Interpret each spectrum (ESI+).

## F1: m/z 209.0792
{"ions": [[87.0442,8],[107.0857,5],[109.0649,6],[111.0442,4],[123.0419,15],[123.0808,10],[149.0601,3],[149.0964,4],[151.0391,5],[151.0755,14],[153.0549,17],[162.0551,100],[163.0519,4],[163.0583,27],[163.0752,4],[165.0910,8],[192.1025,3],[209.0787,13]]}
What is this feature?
Best ion formula, uncertain: C9H14NaO4+. This ion alone may not settle the call. Some main peaks are unassigned, so the spectrum may be mixed. It comes off at 1.9 min.

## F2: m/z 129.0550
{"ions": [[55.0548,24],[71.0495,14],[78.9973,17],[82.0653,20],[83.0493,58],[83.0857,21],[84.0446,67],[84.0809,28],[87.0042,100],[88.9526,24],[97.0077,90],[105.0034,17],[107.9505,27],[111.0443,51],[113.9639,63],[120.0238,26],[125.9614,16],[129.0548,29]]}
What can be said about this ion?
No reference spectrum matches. No confident formula. Mass differences fit H2O to 111.0443, CH2O2 to 83.0493, C2H2O3 to 55.0548. Fragments with one fitting formula: 111.0443 C6H7O2+, 84.0446 C4H6NO+, 83.0493 C5H7O+, 71.0495 C4H7O+, 55.0548 C4H7+. Often a marker: 84.0446 (glutamate or glutamine fragment); isomers are possible. It comes off at 1.9 min.

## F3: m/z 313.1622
{"ions": [[80.0236,6],[95.0468,10,"C4H8NaO+"],[123.0419,31,"C5H8NaO2+ loss of C9H18O4"],[125.0212,5,"C4H6NaO3+ loss of C10H20O3"],[137.0576,3],[138.0656,10],[155.0682,4],[181.0838,100,"C8H14NaO3+ loss of C6H12O3"],[182.0875,9],[183.0632,47,"C7H12NaO4+ loss of C7H14O2"],[195.0999,13,"C9H16NaO3+ loss of C5H10O3"],[209.0787,6,"C9H14NaO4+ loss of C5H12O2"],[255.1204,3],[313.1624,59,"precursor"]]}
Which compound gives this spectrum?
C14H26NaO6+; most likely C14H26O6 as [M+Na]+. No structure assigned. It comes off at 1.9 min.

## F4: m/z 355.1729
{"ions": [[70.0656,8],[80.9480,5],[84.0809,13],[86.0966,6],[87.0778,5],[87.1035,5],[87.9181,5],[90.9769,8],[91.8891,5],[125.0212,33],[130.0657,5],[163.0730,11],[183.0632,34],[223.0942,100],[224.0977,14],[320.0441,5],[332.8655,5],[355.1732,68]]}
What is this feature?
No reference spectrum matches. No confident formula. Fragments with one fitting formula: 86.0966 C5H12N+, 84.0809 C5H10N+, 70.0656 C4H8N+. It comes off at 1.9 min.

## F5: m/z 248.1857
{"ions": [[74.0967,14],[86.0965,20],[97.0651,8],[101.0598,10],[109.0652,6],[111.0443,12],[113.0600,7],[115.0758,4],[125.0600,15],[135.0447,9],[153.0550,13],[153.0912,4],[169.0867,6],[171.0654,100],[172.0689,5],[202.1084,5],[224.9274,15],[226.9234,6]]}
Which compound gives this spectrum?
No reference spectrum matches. No confident formula. Fragments with one fitting formula: 101.0598 C5H9O2+, 86.0965 C5H12N+, 74.0967 C4H12N+. Often a marker: 86.0965 (leucine or isoleucine immonium); isomers are possible. It comes off at 1.9 min.

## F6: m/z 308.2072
{"ions": [[69.0703,22,"C5H9+"],[83.0494,15,"C5H7O+"],[86.0966,20],[95.0855,18,"C7H11+"],[97.0649,100,"C6H9O+"],[99.0441,18,"C5H7O2+"],[101.0598,37,"C5H9O2+"],[109.0650,43,"C7H9O+ loss of C7H21NO5"],[111.0444,13,"C6H7O2+ loss of C8H23NO4"],[111.0806,14,"C7H11O+ loss of C7H19NO5"],[113.0599,29,"C6H9O2+ loss of C8H21NO4"],[115.0756,99,"C6H11O2+ loss of C8H19NO4"],[123.0806,46],[127.0393,18,"C6H7O3+ loss of C8H23NO3"],[127.0757,13,"C7H11O2+ loss of C7H19NO4"],[131.0707,17,"C6H11O3+ loss of C8H19NO3"],[169.0861,42,"C9H13O3+ loss of C5H17NO3"],[185.0815,14]]}
What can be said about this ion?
C14H30NO6+; most likely C14H26O6 as [M+NH4]+. No structure assigned. It comes off at 1.9 min.

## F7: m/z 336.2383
{"ions": [[55.0548,10,"C4H7+"],[57.0340,7,"C3H5O+"],[59.0496,9,"C3H7O+"],[69.0702,8,"C5H9+"],[73.0651,20,"C4H9O+"],[83.0493,7,"C5H7O+"],[95.0856,22,"C7H11+"],[97.0649,71,"C6H9O+"],[99.0805,8,"C6H11O+"],[101.0598,78,"C5H9O2+"],[113.0962,9,"C7H13O+"],[115.0756,100,"C6H11O2+"],[121.1015,7],[123.0807,94],[124.0840,7],[137.0965,29],[141.0913,17,"C8H13O2+ loss of C8H21NO4"],[155.1068,37,"C9H15O2+ loss of C7H19NO4"]]}
Annotation?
C16H34NO6+; most likely C16H30O6 as [M+NH4]+. No structure assigned. It comes off at 1.9 min.

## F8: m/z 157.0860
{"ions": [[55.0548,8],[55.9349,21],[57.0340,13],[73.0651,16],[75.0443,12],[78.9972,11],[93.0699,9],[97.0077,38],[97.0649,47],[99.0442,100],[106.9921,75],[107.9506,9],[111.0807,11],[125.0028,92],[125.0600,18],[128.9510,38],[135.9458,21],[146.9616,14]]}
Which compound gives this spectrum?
Best ion formula, uncertain: C8H13O3+. Some main peaks are unassigned, so the spectrum may be mixed. It comes off at 1.9 min.

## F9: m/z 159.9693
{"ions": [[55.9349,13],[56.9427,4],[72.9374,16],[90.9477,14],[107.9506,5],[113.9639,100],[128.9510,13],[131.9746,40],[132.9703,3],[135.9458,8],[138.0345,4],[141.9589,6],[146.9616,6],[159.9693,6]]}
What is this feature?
Likely inorganic or metal-containing ion. It comes off at 2.0 min.

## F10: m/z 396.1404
{"ions": [[70.0290,52,"C3H4NO+"],[70.0655,12,"C4H8N+"],[74.0238,12,"C2H4NO2+"],[88.0394,21,"C3H6NO2+"],[120.0810,100,"C8H10N+"],[123.0806,10],[136.0762,45,"C8H10NO+"],[166.0865,63,"C9H12NO2+"],[185.0560,45,"C7H9N2O4+"],[231.0614,35,"C8H11N2O6+ loss of C9H11NO2"],[235.1077,48,"C12H15N2O3+ loss of C5H7NO5"],[251.1027,53,"C12H15N2O4+ loss of C5H7NO4"],[252.1061,10],[281.1135,29,"C13H17N2O5+ loss of C4H5NO3"],[332.1244,15,"C16H18N3O5+ loss of CH2O2 + H2O"],[350.1377,12],[378.1294,10,"C17H20N3O7+ loss of H2O"],[396.1397,12,"precursor"]]}
Best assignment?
Tentatively Asp-Asp-Phe, NC(CC(=O)O)C(=O)NC(CC(=O)O)C(=O)NC(Cc1ccccc1)C(=O)O or a related isomer (C17H21N3O8, [M+H]+). It comes off at 2.0 min.
Chance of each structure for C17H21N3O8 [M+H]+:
  NC(CC(=O)NC(CC(=O)O)C(=O)NC(Cc1ccccc1)C(=O)O)C(=O)O, p=0.20
  Asp-Asp-Phe, NC(CC(=O)O)C(=O)NC(CC(=O)O)C(=O)NC(Cc1ccccc1)C(=O)O, p=0.16
  something else, p=0.64

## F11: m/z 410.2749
{"ions": [[55.0549,14,"C4H7+"],[59.0496,16,"C3H7O+"],[73.0653,14,"C4H9O+"],[83.0494,9,"C5H7O+"],[84.0810,10],[85.0286,12,"C4H5O2+"],[95.0855,16,"C7H11+"],[97.0649,100,"C6H9O+"],[99.0443,10,"C5H7O2+"],[101.0598,39,"C5H9O2+"],[111.0807,9,"C7H11O+"],[113.0599,20,"C6H9O2+"],[115.0758,13,"C6H11O2+"],[123.0807,47],[125.0600,20,"C7H9O2+"],[131.0706,33,"C6H11O3+"],[137.0965,9],[141.0916,11,"C8H13O2+"]]}
Annotation?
C19H40NO8+; most likely C19H36O8 as [M+NH4]+. No structure assigned. It comes off at 2.0 min.

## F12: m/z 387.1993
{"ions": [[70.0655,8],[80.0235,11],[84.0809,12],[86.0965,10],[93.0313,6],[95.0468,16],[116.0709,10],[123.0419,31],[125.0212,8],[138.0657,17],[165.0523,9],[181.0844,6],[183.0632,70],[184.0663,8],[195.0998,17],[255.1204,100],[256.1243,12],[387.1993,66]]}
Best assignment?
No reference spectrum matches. No confident formula. Fragments with one fitting formula: 138.0657 C6H8N3O+, 116.0709 C5H10NO2+, 86.0965 C5H12N+, 84.0809 C5H10N+, 70.0655 C4H8N+. It comes off at 2.0 min.

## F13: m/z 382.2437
{"ions": [[55.0548,11,"C4H7+"],[59.0497,23,"C3H7O+"],[69.0702,11,"C5H9+"],[71.0495,13,"C4H7O+"],[73.0651,15,"C4H9O+"],[85.0285,12,"C4H5O2+"],[95.0856,20,"C7H11+"],[97.0649,100,"C6H9O+"],[99.0806,11,"C6H11O+"],[101.0599,45,"C5H9O2+"],[113.0598,16,"C6H9O2+"],[115.0756,19,"C6H11O2+"],[116.0706,11],[123.0807,64],[125.0601,16,"C7H9O2+"],[131.0706,30,"C6H11O3+"],[136.0760,9],[141.0914,19,"C8H13O2+"]]}
Annotation?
C17H36NO8+; most likely C17H32O8 as [M+NH4]+. No structure assigned. It comes off at 2.0 min.

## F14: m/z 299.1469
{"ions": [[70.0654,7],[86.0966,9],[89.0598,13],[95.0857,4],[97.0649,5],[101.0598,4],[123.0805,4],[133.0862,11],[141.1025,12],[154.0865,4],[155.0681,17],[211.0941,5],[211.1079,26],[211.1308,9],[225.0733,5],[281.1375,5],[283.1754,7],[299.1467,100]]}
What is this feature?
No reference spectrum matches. Tentative formulas, best first: C11H19N6O4+ (95% of fragment height). Top candidate: [M+H]+ of C11H18N6O4. If C11H19N6O4+: main product ions: 281.1375 C11H17N6O3+, 225.0733 C7H9N6O3+, 211.1308 C8H15N6O+, 211.0941 C7H11N6O2+, 154.0865 C8H12NO2+, 141.1025 C7H13N2O+, 133.0862 C6H13O3+, 101.0598 C5H9O2+, 97.0649 C6H9O+, 95.0857 C7H11+, 89.0598 C4H9O2+, 86.0966 C5H12N+, 70.0654 C4H8N+. Mass differences fit H2O to 281.1375. It comes off at 2.0 min.

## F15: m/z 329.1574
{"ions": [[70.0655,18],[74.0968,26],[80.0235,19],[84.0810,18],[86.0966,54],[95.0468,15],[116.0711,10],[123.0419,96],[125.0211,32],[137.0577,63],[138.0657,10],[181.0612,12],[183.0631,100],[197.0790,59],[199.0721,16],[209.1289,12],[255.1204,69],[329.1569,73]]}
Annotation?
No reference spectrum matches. No confident formula. Fragments with one fitting formula: 138.0657 C6H8N3O+, 116.0711 C5H10NO2+, 86.0966 C5H12N+, 84.0810 C5H10N+, 74.0968 C4H12N+, 70.0655 C4H8N+. Often a marker: 86.0966 (leucine or isoleucine immonium), 84.0810 (lysine or pipecolate immonium), 70.0655 (proline immonium); isomers are possible. It comes off at 2.0 min.

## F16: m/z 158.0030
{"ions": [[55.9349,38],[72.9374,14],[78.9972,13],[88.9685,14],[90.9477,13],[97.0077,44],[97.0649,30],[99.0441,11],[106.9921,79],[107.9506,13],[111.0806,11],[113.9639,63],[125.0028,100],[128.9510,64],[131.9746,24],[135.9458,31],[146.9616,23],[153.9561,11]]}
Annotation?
Likely iron adduct ion: FeC5H10O2+. It comes off at 2.0 min.

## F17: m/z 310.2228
{"ions": [[59.0496,15,"C3H7O+"],[69.0703,14,"C5H9+"],[70.0655,21],[84.0809,37],[95.0856,12,"C7H11+"],[97.0650,41,"C6H9O+"],[99.0440,19,"C5H7O2+"],[100.0216,24],[101.0598,27,"C5H9O2+"],[111.0807,20,"C7H11O+ loss of C7H21NO5"],[115.0756,80,"C6H11O2+ loss of C8H21NO4"],[123.0806,15],[131.0709,13,"C6H11O3+ loss of C8H21NO3"],[146.0274,100],[155.1069,31,"C9H15O2+ loss of C5H17NO4"],[180.0271,16],[223.0942,26],[247.1444,12]]}
What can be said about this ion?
Best ion formula, uncertain: C14H32NO6+. It comes off at 2.1 min.

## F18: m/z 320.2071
{"ions": [[70.0291,24],[74.0967,23],[84.0809,22],[97.0649,66,"C6H9O+"],[99.0441,50,"C5H7O2+"],[101.0598,23,"C5H9O2+"],[109.0650,21,"C7H9O+"],[115.0755,41,"C6H11O2+"],[123.0806,24],[125.0602,21,"C7H9O2+ loss of C8H21NO4"],[141.0549,25,"C7H9O3+ loss of C8H21NO3"],[159.0920,32],[181.0864,33],[183.1019,31],[188.0711,100],[205.0976,20],[274.1184,26],[320.2069,19,"precursor"]]}
Annotation?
Best ion formula, uncertain: C15H30NO6+. This spectrum alone may not be enough to confirm it. It comes off at 2.1 min.

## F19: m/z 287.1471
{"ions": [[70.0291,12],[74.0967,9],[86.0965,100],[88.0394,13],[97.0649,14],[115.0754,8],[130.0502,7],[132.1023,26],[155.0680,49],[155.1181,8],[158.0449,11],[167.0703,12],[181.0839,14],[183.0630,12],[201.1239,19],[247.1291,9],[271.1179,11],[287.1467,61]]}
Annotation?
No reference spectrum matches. Tentative formulas, best first: C10H19N6O4+ (92% of fragment height). Fragments with one fitting formula: 155.1181 C8H15N2O+, 132.1023 C6H14NO2+, 115.0754 C6H11O2+, 97.0649 C6H9O+, 88.0394 C3H6NO2+, 86.0965 C5H12N+, 74.0967 C4H12N+, 70.0291 C3H4NO+. Often a marker: 86.0965 (leucine or isoleucine immonium); isomers are possible. It comes off at 2.1 min.

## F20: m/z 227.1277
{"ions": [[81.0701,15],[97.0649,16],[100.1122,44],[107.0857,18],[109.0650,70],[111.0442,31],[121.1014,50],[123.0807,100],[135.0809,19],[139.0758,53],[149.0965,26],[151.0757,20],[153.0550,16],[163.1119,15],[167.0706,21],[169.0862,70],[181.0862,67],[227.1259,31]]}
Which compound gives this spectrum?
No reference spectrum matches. No confident formula. Mass differences fit C2H6O to 181.0862, CH2O2 + H2O to 163.1119, C6H10O4 to 81.0701. Fragments with one fitting formula: 163.1119 C11H15O+, 153.0550 C8H9O3+, 149.0965 C10H13O+, 135.0809 C9H11O+, 111.0442 C6H7O2+, 109.0650 C7H9O+, 107.0857 C8H11+, 97.0649 C6H9O+, 81.0701 C6H9+. It comes off at 2.1 min.

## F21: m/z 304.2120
{"ions": [[74.0967,18],[86.0966,36],[97.0649,23,"C6H9O+"],[101.0598,23,"C5H9O2+"],[103.0390,21,"C4H7O3+"],[109.0650,19,"C7H9O+ loss of C8H21NO4"],[121.1013,19],[123.0807,39],[127.0393,37,"C6H7O3+ loss of C9H23NO2"],[127.0757,19,"C7H11O2+ loss of C8H19NO3"],[139.1121,20,"C9H15O+ loss of C6H15NO4"],[145.0500,19,"C6H9O4+ loss of C9H21NO"],[165.0912,20,"C10H13O2+ loss of C5H17NO3"],[169.0862,26],[183.1021,100],[185.0815,19],[242.1026,16],[260.1133,16]]}
What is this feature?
Best ion formula, uncertain: C15H30NO5+. This scan alone may not settle the call. It comes off at 2.1 min.

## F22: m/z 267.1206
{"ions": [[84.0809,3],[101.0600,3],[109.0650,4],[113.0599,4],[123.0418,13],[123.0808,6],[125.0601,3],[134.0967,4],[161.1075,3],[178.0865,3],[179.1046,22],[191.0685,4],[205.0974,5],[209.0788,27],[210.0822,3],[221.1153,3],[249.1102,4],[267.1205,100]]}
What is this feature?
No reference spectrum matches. Tentative formulas, best first: C10H15N6O3+ (83% of fragment height). Mass differences fit H2O to 249.1102, CH2O2 to 221.1153. Fragments with one fitting formula: 161.1075 C10H13N2+, 134.0967 C9H12N+, 125.0601 C7H9O2+, 113.0599 C6H9O2+, 109.0650 C7H9O+, 101.0600 C5H9O2+, 84.0809 C5H10N+. It comes off at 2.1 min.

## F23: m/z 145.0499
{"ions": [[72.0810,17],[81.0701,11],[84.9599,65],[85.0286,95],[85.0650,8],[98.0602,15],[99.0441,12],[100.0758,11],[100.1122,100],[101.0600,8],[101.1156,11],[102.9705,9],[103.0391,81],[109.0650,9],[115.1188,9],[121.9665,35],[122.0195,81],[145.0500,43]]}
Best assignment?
Best ion formula, uncertain: C6H9O4+. Some main peaks are unassigned, so the spectrum may be mixed. It comes off at 2.1 min.

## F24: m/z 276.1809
{"ions": [[74.0967,28],[97.0649,47,"C6H9O+ loss of C7H17NO4"],[101.0599,42,"C5H9O2+ loss of C8H17NO3"],[107.0857,28,"C8H11+ loss of C5H15NO5"],[109.0650,34,"C7H9O+ loss of C6H17NO4"],[111.0442,17,"C6H7O2+ loss of C7H19NO3"],[111.0806,20,"C7H11O+ loss of C6H15NO4"],[113.0598,22,"C6H9O2+ loss of C7H17NO3"],[115.0756,56,"C6H11O2+ loss of C7H15NO3"],[121.1014,39],[123.0807,40],[153.0913,24],[155.0705,43],[169.0861,19],[183.1021,100,"C10H15O3+ loss of C3H11NO2"],[195.1021,27,"C11H15O3+ loss of C2H11NO2"],[213.1124,41,"C11H17O4+ loss of C2H9NO"],[241.1073,26]]}
Identity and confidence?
Best ion formula, uncertain: C13H26NO5+. It comes off at 2.1 min.

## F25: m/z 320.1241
{"ions": [[70.0291,28,"C3H4NO+"],[70.0656,9,"C4H8N+"],[97.0649,19,"C6H9O+"],[115.0755,13,"C6H11O2+"],[120.0811,50,"C8H10N+"],[123.0807,12],[125.0601,11,"C7H9O2+ loss of C8H9N3O3"],[130.0654,14,"C9H8N+ loss of C6H10N2O5"],[132.0811,14,"C9H10N+ loss of C6H8N2O5"],[143.0455,20,"C5H7N2O3+ loss of C10H11NO2"],[146.0604,19,"C9H8NO+ loss of C6H10N2O4"],[159.0919,26,"C10H11N2+ loss of C5H7NO5"],[166.0865,12,"C9H12NO2+ loss of C6H6N2O3"],[188.0711,100,"C11H10NO2+ loss of C4H8N2O3"],[189.0746,11],[205.0975,31,"C11H13N2O2+ loss of C4H5NO3"],[274.1188,32,"C14H16N3O3+ loss of CH2O2"],[320.1245,18,"precursor"]]}
Which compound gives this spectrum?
Tentatively aspartyltryptophan, NC(CC(=O)O)C(=O)NC(Cc1c[nH]c2ccccc12)C(=O)O or a related isomer (C15H17N3O5, [M+H]+). Likely class: Carboxylic acids and derivatives. It comes off at 2.2 min.
Chance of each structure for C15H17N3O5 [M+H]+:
  aspartyltryptophan, NC(CC(=O)O)C(=O)NC(Cc1c[nH]c2ccccc12)C(=O)O, p=0.34
  NC(CC(=O)NC(Cc1c[nH]c2ccccc12)C(=O)O)C(=O)O, p=0.03
  something else, p=0.63

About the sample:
Organism: Mus musculus
Mass spectrometer: Q Exactive
Preparation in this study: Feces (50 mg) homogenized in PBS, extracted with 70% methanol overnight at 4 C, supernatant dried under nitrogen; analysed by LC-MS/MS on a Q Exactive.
Material: feces
Treatment: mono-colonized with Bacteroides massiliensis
Dataset: Mono-Colonized GF Reporter Mice
